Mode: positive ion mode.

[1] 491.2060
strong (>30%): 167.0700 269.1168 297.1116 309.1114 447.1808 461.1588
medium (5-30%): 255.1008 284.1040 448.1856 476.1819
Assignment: No confident match or formula. tR 4.6 min.

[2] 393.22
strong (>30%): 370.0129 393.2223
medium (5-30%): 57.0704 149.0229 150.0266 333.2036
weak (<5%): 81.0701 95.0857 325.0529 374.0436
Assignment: Fragments with one fitting formula: 95.0857 C7H11+, 81.0701 C6H9+, 57.0704 C4H9+. tR 4.6 min.

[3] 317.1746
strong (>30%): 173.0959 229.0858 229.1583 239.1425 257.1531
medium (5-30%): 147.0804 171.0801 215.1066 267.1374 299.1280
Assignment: Not annotated. tR 4.6 min.

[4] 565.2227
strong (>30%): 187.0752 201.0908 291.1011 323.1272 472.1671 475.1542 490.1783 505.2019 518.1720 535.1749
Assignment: Not annotated. tR 4.6 min.

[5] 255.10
strong (>30%): 227.1064 255.1013
medium (5-30%): 195.0803 196.0880 209.0962 212.0829 228.1098 240.0779 241.0856
Assignment: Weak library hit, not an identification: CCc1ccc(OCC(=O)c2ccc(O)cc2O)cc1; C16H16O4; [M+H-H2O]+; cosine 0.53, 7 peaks. tR 4.7 min.

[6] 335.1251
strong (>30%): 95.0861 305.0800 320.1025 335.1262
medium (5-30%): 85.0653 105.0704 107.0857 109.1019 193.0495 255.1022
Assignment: Fragments with one fitting formula: 109.1019 C8H13+, 107.0857 C8H11+, 105.0704 C8H9+, 95.0861 C7H11+, 85.0653 C5H9O+. tR 4.7 min.

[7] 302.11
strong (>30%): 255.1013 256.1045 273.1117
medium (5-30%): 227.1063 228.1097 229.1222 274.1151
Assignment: Ion C17H17O5+, likely [M+H]+ of C17H16O5; structure open. What was isolated is the M+1 isotope of that ion. tR 4.7 min.

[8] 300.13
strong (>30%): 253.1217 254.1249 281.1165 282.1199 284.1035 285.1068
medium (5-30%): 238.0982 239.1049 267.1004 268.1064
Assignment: Best ion formula, uncertain: C18H19O4+. What was isolated is the M+1 isotope of that ion. tR 4.6 min.

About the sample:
Species: Euphorbiaceae
MS platform: Q-Exactive Plus
Preparation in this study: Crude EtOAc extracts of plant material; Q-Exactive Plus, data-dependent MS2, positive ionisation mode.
Material: plant crude extract
Extract: ethyl acetate
Setting: New Caledonia
Method: Q-Exactive Plus, ddMS2, positive mode
Data set: New Caledonian Euphorbiaceae part1
Tags: euphorbiaceae, new-caledonia
Accession: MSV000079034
